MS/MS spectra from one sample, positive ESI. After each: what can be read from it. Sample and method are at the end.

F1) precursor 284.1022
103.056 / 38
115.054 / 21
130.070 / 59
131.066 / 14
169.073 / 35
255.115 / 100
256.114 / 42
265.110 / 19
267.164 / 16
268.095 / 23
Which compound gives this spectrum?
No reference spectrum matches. Formula: undetermined. Small ions: 115.054 C9H7+. RT 356 s.

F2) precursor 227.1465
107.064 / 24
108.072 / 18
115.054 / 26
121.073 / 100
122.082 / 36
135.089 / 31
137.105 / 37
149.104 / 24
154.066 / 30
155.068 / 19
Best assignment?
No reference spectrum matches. Formula: undetermined. RT 356 s.

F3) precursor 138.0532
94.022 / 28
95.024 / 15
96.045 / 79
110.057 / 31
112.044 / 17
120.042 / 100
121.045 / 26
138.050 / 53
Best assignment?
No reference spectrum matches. Ranked ion formulas (unconfirmed): C5H9NNaO2+ (score 0.19, explains 57%). Neutral losses: H2O to 120.042, CO to 110.057. RT 359 s.

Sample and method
Species: Bacteria (unidentified marine isolate)
MS platform: micrOTOF-Q II
Study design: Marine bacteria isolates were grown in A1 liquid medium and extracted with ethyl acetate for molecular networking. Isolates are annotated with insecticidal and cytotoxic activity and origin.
Medium: A1 liquid medium
Insecticidal activity class: C
Extract: ethyl acetate
Method: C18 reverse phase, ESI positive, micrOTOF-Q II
Material: bacterial culture extract
Project: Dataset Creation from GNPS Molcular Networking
